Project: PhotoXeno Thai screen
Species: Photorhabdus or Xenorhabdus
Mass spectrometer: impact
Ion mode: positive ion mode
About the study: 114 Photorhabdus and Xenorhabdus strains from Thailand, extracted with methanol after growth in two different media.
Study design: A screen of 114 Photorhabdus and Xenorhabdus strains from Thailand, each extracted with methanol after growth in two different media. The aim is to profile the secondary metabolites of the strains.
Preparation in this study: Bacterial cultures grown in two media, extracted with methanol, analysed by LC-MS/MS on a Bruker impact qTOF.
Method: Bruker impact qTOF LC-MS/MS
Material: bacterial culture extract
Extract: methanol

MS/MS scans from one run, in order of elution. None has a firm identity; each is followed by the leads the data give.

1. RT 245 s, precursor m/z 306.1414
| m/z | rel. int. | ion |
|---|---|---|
| 103.053 | 6 | C8H7+ |
| 112.020 | 5 |  |
| 114.055 | 4 | C5H8NO2+ |
| 115.049 | 5 | C4H7N2O2+ |
| 117.057 | 12 |  |
| 118.064 | 11 | C8H8N+ |
| 128.106 | 5 | C7H14NO+ |
| 129.069 | 10 | C10H9+ |
| 130.065 | 5 | C9H8N+ |
| 131.048 | 9 | C9H7O+ |
| 131.972 | 6 |  |
| 132.065 | 10 | C5H10NO3+ |
| 132.079 | 9 | C9H10N+ |
| 136.039 | 5 | C7H6NO2+ |
| 141.969 | 5 |  |
| 143.072 | 10 |  |
| 144.080 | 100 | C10H10N+ |
| 145.083 | 14 |  |
| 146.060 | 20 | C9H8NO+ |
| 146.095 | 26 | C10H12N+ |
| 147.063 | 6 |  |
| 156.080 | 35 | C11H10N+ |
| 157.084 | 5 |  |
| 158.096 | 12 | C11H12N+ |
| 167.086 | 6 | C13H11+ |
| 172.098 | 4 |  |
| 173.107 | 23 | C11H13N2+ |
| 174.090 | 4 | C11H12NO+ |
| 174.111 | 5 |  |
| 184.075 | 12 | C12H10NO+ |
| 195.079 | 4 | C14H11O+ |
| 202.086 | 69 | C12H12NO2+ |
| 203.090 | 12 |  |
| 225.123 | 4 | C11H17N2O3+ (C4H3NO lost) |
| 258.112 | 11 |  |
| 304.116 | 4 |  |
Best ion formula, uncertain: C15H20N3O4+.
Chance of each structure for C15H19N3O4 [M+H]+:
  CC(c1c[nH]c2ccccc12)C(NC(=O)C(N)CO)C(=O)O (in silico), p=0.12
  none of these, p=0.88

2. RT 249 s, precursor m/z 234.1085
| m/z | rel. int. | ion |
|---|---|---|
| 115.053 | 28 | C9H7+ |
| 128.061 | 24 |  |
| 129.069 | 100 | C10H9+ |
| 130.072 | 8 |  |
| 132.080 | 13 | C9H10N+ |
| 133.064 | 33 | C9H9O+ |
| 155.060 | 8 |  |
| 157.064 | 10 | C11H9O+ (C2H7NO2 lost) |
| 174.091 | 19 | C11H12NO+ (C2H4O2 lost) |
Best ion formula, uncertain: C13H16NO3+. A better scan would help confirm this.

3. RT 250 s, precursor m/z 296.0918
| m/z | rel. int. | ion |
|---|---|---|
| 95.059 | 6 |  |
| 97.026 | 19 | C5H5O2+ |
| 103.052 | 16 | C8H7+ |
| 104.048 | 9 | C7H6N+ |
| 106.062 | 6 |  |
| 115.039 | 7 | C5H7O3+ |
| 120.044 | 100 | C7H6NO+ |
| 120.080 | 47 | C8H10N+ |
| 121.081 | 7 |  |
| 122.082 | 6 |  |
| 128.049 | 30 | C9H6N+ |
| 129.070 | 11 | C10H9+ |
| 130.064 | 7 | C9H8N+ |
| 132.043 | 43 | C8H6NO+ |
| 132.081 | 6 | C9H10N+ |
| 133.063 | 10 | C9H9O+ |
| 134.059 | 25 | C8H8NO+ |
| 138.054 | 18 | C7H8NO2+ |
| 139.087 | 6 |  |
| 143.071 | 7 | C7H11O3+ |
| 144.079 | 8 | C10H10N+ |
| 146.060 | 65 | C9H8NO+ |
| 147.061 | 11 |  |
| 158.060 | 8 | C10H8NO+ |
| 159.011 | 6 | C6H7O3S+ |
| 162.056 | 22 | C6H12NO2S+ |
| 164.071 | 19 |  |
| 176.107 | 7 | C11H14NO+ |
| 192.095 | 15 |  |
| 198.055 | 48 |  |
| 203.085 | 8 |  |
| 220.089 | 19 |  |
| 233.101 | 6 |  |
| 235.112 | 6 |  |
| 261.034 | 8 |  |
| 264.088 | 7 |  |
Best ion formula, uncertain: C14H18NO4S+. This ion alone may not settle the call.

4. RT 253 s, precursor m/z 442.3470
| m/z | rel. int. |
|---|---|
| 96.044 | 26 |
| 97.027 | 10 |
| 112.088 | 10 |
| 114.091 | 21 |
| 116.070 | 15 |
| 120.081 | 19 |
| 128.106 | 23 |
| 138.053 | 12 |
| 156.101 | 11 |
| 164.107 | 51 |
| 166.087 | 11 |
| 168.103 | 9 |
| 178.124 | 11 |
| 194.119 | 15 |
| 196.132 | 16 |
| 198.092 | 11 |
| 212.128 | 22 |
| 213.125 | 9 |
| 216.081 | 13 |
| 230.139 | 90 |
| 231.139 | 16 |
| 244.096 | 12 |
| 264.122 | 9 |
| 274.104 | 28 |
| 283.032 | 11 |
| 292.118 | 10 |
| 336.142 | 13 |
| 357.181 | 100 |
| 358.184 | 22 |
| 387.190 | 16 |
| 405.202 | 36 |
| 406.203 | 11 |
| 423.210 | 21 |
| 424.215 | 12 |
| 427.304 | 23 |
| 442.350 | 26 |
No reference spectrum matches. No confident formula. Small ions: 116.070 C5H10NO2+.

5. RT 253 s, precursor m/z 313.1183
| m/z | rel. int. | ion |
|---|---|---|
| 103.020 | 29 | C4H7OS+ |
| 103.053 | 8 | C8H7+ |
| 120.080 | 100 | C8H10N+ |
| 121.083 | 8 |  |
| 128.049 | 14 | C9H6N+ |
| 132.080 | 12 | C9H10N+ |
| 146.059 | 49 | C9H8NO+ |
| 147.063 | 4 |  |
| 164.071 | 7 | C9H10NO2+ |
| 166.086 | 10 | C9H12NO2+ |
| 178.086 | 21 | C10H12NO2+ |
| 180.084 | 5 | C10H14NS+ |
| 192.066 | 8 |  |
| 206.081 | 5 |  |
| 250.090 | 6 | C13H16NO2S+ (CH5NO2 lost) |
| 296.095 | 6 | C14H18NO4S+ (NH3 lost) |
Ion C14H21N2O4S+, likely [M+H]+ of C14H20N2O4S; structure open.
Chance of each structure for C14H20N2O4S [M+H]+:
  CSCC(N)C(O)C(=O)NC(Cc1ccccc1)C(=O)O (in silico), p=0.10
  none of these, p=0.90

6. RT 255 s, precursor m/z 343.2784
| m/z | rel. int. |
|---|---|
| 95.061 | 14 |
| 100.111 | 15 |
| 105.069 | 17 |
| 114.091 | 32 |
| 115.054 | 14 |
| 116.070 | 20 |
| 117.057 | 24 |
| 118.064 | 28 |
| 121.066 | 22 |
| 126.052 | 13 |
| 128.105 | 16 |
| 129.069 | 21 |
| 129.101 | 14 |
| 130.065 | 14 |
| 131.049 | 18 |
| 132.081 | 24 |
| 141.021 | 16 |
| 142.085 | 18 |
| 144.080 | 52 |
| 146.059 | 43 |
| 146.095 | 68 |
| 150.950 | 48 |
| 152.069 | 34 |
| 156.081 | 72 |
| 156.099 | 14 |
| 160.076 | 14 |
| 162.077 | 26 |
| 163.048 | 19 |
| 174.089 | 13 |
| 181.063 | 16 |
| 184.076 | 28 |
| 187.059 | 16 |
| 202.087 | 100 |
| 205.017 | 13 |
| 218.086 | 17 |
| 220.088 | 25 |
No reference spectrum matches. No confident formula. Small ions: 116.070 C5H10NO2+, 100.111 C6H14N+, 95.061 C5H7N2+.

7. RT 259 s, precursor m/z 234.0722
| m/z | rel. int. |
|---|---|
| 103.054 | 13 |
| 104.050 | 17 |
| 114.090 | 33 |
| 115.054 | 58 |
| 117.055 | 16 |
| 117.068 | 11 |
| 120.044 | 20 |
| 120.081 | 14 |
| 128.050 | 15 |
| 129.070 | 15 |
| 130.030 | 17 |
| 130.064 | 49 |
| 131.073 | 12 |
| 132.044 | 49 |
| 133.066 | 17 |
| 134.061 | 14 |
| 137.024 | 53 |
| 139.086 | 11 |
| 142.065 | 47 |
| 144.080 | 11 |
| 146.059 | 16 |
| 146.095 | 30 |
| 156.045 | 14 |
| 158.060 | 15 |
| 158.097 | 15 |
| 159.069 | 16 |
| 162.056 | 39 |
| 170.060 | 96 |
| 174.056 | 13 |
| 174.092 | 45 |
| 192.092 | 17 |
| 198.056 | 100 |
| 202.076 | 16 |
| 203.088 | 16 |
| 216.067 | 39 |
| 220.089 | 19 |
Reads as calcium adduct ion (CaC7H15N4ONa+).

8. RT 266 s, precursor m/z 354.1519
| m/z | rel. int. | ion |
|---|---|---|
| 97.027 | 9 | C5H5O2+ |
| 105.068 | 5 | C8H9+ |
| 112.038 | 4 | C5H6NO2+ |
| 115.053 | 6 | C9H7+ |
| 116.070 | 10 | C5H10NO2+ |
| 129.069 | 36 | C10H9+ |
| 130.049 | 11 | C5H8NO3+ |
| 130.072 | 5 |  |
| 132.080 | 30 | C9H10N+ |
| 133.064 | 35 | C9H9O+ |
| 150.091 | 100 | C9H12NO+ |
| 151.094 | 10 |  |
| 157.064 | 7 | C11H9O+ |
| 174.092 | 17 | C11H12NO+ |
| 192.102 | 50 | C11H14NO2+ |
| 193.105 | 6 |  |
| 234.112 | 8 | C13H16NO3+ |
| 318.133 | 5 | C17H20NO5+ (2 H2O lost) |
| 336.145 | 5 | C17H22NO6+ (H2O lost) |
Best ion formula, uncertain: C17H24NO7+.

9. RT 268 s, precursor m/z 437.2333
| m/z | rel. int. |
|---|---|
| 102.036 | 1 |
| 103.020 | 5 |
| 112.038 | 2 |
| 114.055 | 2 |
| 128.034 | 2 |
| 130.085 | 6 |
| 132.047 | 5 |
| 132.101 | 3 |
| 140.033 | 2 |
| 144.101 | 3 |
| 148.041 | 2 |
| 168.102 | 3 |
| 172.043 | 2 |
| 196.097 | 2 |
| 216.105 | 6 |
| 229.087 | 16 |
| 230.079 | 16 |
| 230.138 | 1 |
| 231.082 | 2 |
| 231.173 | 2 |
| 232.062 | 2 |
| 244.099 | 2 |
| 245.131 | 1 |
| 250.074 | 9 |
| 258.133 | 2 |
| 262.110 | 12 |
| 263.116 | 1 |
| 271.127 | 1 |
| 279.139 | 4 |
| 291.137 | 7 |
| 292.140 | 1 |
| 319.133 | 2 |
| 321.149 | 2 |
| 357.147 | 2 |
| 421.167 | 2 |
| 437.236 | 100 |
Best ion formula, uncertain: C18H38NaO10+. This ion alone may not settle the call.

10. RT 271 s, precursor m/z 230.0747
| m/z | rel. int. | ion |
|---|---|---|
| 97.990 | 19 |  |
| 103.052 | 11 |  |
| 105.033 | 9 | C7H5O+ |
| 110.995 | 6 |  |
| 114.091 | 19 |  |
| 115.053 | 54 |  |
| 119.058 | 9 |  |
| 120.043 | 9 | C7H6NO+ |
| 120.080 | 23 | C8H10N+ |
| 121.080 | 7 |  |
| 128.047 | 7 |  |
| 129.044 | 7 |  |
| 130.030 | 36 |  |
| 130.065 | 21 | C9H8N+ |
| 131.049 | 10 | C9H7O+ (C2H6NNaO2 lost) |
| 132.044 | 10 | C8H6NO+ (C3H7NaO2 lost) |
| 132.102 | 44 |  |
| 141.057 | 7 |  |
| 142.065 | 31 | C10H8N+ (CH5NaO3 lost) |
| 145.075 | 8 |  |
| 145.929 | 14 |  |
| 146.061 | 11 | C9H8NO+ (C2H5NaO2 lost) |
| 148.039 | 19 | C8H6NO2+ (C3H7NaO lost) |
| 153.104 | 7 |  |
| 156.043 | 19 |  |
| 158.060 | 9 | C10H8NO+ (CH5NaO2 lost) |
| 162.052 | 7 |  |
| 170.060 | 67 | C11H8NO+ (H5NaO2 lost) |
| 171.044 | 9 | C11H7O2+ (H6NNaO lost) |
| 171.065 | 8 |  |
| 171.092 | 6 |  |
| 174.055 | 13 | C10H8NO2+ (CH5NaO lost) |
| 181.097 | 8 |  |
| 198.055 | 100 |  |
| 202.076 | 8 |  |
| 216.065 | 22 |  |
Best ion formula, uncertain: C11H13NNaO3+. This ion alone may not settle the call.

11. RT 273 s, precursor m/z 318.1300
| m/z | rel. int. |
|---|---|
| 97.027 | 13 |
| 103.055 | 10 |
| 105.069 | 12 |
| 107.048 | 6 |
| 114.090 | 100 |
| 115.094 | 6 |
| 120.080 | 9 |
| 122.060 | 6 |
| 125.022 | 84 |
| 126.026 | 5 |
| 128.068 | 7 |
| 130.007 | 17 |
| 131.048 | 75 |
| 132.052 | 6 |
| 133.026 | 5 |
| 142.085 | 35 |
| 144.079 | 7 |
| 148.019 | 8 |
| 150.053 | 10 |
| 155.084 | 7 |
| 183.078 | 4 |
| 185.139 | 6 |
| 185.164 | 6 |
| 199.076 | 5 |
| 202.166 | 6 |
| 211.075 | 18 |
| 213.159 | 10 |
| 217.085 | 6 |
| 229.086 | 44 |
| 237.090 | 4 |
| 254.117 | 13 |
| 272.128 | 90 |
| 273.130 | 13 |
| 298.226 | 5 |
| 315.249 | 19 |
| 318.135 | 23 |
Reads as calcium adduct ion (CaC17H26OS+).

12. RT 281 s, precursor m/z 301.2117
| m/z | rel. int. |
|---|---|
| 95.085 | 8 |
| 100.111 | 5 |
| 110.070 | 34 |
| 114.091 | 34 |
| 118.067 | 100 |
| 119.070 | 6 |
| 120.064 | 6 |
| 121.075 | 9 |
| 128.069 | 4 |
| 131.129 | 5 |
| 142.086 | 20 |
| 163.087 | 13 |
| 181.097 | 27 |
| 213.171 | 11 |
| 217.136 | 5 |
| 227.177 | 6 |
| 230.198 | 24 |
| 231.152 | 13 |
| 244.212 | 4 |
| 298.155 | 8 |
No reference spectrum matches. No confident formula. Small ions: 120.064 C4H10NO3+, 100.111 C6H14N+.

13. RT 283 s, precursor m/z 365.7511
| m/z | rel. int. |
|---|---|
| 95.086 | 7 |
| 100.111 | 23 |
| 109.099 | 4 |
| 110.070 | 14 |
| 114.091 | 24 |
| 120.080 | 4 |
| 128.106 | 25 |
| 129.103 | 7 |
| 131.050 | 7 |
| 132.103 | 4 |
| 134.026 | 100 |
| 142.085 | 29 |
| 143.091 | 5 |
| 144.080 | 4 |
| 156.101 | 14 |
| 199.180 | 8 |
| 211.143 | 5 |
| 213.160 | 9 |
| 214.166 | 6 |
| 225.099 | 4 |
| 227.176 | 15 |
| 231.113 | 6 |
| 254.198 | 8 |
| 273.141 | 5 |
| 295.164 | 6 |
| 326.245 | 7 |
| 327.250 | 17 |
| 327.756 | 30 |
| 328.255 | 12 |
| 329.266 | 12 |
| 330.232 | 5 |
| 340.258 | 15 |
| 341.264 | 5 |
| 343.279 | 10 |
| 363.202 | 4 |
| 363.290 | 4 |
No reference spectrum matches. No confident formula. Small ions: 100.111 C6H14N+, 95.086 C7H11+.

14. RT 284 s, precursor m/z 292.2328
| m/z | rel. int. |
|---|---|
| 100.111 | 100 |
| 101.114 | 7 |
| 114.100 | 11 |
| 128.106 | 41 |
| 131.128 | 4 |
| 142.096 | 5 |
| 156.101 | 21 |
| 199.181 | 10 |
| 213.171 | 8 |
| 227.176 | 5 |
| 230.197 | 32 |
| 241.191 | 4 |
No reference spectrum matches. Formula candidates: C12H30N5O3+ (84% of fragment height). Small ions: 114.100 C5H12N3+, 100.111 C6H14N+.

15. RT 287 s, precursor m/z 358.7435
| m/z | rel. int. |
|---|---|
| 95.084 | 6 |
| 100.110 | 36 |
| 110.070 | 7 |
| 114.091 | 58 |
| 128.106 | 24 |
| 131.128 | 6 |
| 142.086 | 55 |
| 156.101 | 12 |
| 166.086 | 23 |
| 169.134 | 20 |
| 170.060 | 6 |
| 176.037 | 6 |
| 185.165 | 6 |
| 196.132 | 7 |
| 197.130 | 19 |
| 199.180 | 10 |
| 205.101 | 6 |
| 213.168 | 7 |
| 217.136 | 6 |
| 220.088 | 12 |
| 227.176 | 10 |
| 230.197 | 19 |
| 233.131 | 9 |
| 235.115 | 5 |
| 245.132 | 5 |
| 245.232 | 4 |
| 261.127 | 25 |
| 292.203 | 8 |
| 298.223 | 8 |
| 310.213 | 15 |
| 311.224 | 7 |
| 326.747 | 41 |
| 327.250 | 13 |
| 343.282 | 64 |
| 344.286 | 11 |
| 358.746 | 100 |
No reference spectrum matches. No confident formula. Small ions: 131.128 C5H15N4+, 100.110 C6H14N+.

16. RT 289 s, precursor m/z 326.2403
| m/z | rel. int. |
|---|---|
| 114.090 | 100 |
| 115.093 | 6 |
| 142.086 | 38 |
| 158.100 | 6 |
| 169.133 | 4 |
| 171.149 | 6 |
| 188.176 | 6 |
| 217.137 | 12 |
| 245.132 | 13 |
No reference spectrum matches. Formula candidates: C17H32N3O3+ (65% of fragment height).
